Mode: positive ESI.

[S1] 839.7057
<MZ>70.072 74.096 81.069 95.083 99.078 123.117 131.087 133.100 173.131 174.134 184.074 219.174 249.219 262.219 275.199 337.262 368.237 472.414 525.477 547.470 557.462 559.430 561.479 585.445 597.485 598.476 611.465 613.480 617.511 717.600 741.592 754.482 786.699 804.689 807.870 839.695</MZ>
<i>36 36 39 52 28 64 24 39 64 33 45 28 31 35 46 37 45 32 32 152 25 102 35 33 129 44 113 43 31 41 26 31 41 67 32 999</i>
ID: Low-mass fragments fit 174.134 C6H16N5O+, 123.117 C9H15+, 74.096 C4H12N+. Formula: undetermined. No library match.

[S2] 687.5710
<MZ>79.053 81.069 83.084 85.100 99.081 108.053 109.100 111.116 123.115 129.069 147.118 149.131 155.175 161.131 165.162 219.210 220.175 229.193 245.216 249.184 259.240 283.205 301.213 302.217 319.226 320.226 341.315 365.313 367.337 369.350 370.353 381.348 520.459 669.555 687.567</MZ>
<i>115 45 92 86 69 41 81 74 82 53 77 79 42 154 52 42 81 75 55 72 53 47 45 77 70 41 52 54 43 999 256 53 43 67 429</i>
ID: Tentative composition C47H75O3+. (p = 0.55).
Fragment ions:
- 79.053 C6H7+
- 81.069 C6H9+
- 85.100 C6H13+
- 99.081 C6H11O+
- 109.100 C8H13+
- 111.116 C8H15+
- 129.069 C10H9+
- 147.118 C11H15+
- 149.131 C11H17+
- 161.131 C12H17+
- 219.210 C16H27+
- 229.193 C17H25+
- 249.184 C16H25O2+
- 259.240 C19H31+
- 283.205 C20H27O+
- 319.226 C20H31O3+
- 367.337 C27H43+
- 369.350 C27H45+
- 381.348 C28H45+
- 669.555 C47H73O2+
- 687.567 C47H75O3+ (precursor)
Chance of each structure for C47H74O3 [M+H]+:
- CCCCC1CCC(c2ccc(OCCCC(=O)OC3CCC4(C)C(=CCC5C4CCC4(C)C(C(C)CCCC(C)C)CCC54)C3)cc2)CC1: 0.20
- CCC(CCCC(CC)C(=O)CC(=O)OC1CCC2(C)C(=CCC3C2CCC2(C)C(C(C)CCCC(C)C)CCC32)C1)CCc1ccccc1: 0.05
- CCCC1CCC(c2ccc(OCCCCC(=O)OC3CCC4(C)C(=CCC5C4CCC4(C)C(C(C)CCCC(C)C)CCC54)C3)cc2)CC1: 0.05
- other: 0.70

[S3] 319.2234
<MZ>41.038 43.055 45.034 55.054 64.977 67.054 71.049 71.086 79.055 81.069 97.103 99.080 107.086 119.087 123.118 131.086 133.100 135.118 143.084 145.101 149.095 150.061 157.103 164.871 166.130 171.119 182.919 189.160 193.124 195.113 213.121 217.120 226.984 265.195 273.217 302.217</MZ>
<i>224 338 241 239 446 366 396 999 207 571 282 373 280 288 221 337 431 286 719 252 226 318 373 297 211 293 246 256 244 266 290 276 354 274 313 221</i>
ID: Precursor loses CH2O2 to 273.217. Tentative formulas, best first: C15H31N2O5+ (59% of fragment height); C18H32NaO3+ (59% of fragment height). Top candidate: [M+H]+ of C15H30N2O5. Under C15H31N2O5+: assigned ions: 273.217 C14H29N2O3+, 189.160 C9H21N2O2+, 149.095 C10H13O+, 145.101 C11H13+, 143.084 C11H11+, 135.118 C10H15+, 133.100 C10H13+, 131.086 C10H11+, 107.086 C8H11+, 99.080 C6H11O+, 81.069 C6H9+, 79.055 C6H7+, 71.086 C5H11+, 71.049 C4H7O+, 67.054 C5H7+, 55.054 C4H7+, 45.034 C2H5O+, 43.055 C3H7+, 41.038 C3H5+. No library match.

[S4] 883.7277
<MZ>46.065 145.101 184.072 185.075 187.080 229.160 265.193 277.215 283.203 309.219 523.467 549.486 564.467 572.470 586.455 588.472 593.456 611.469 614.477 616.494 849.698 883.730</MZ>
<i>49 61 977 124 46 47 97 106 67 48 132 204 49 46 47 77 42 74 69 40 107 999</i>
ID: Low-mass fragments fit 145.101 C11H13+, 46.065 C2H8N+. Formula: undetermined. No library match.

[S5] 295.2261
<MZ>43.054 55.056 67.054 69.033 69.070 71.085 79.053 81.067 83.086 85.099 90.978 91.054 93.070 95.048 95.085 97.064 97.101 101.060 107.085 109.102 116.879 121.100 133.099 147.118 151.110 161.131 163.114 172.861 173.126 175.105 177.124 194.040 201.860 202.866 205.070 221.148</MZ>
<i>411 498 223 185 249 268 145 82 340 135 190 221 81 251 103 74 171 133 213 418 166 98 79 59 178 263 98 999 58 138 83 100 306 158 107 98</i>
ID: C18H31O3+; most likely C18H30O3 as [M+H]+. No structure assigned.

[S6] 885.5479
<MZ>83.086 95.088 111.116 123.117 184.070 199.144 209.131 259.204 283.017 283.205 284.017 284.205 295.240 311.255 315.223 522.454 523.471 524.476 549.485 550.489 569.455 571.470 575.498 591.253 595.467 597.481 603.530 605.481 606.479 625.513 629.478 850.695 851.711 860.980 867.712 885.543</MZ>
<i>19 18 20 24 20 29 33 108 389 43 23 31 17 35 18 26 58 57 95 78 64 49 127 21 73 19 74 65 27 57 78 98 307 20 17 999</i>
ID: A weak lead: PI 36:2, C45H83O13P, [M+Na]+. (p = 0.57).
Fragment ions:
- 83.086 C6H11+
- 111.116 C8H15+
- 123.117 C9H15+
- 605.481 C37H65O6+
- 885.543 C45H83NaO13P+ (precursor)

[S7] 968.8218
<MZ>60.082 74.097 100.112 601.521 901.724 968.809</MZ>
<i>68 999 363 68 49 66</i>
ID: Low-mass fragments fit 100.112 C6H14N+, 74.097 C4H12N+, 60.082 C3H10N+. Formula: undetermined. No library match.

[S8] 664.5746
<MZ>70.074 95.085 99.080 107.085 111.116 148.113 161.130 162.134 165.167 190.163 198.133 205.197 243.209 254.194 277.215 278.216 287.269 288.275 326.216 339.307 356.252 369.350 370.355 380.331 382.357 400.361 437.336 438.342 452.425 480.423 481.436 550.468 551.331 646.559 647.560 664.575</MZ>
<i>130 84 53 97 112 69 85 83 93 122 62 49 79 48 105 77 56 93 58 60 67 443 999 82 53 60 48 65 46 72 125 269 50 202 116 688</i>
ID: Low-mass fragments fit 111.116 C8H15+, 107.085 C8H11+, 95.085 C7H11+. Formula: undetermined. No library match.

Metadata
Organism: Homo sapiens
Mass spectrometer: 6545 Q-TOF LC/MS
Dataset: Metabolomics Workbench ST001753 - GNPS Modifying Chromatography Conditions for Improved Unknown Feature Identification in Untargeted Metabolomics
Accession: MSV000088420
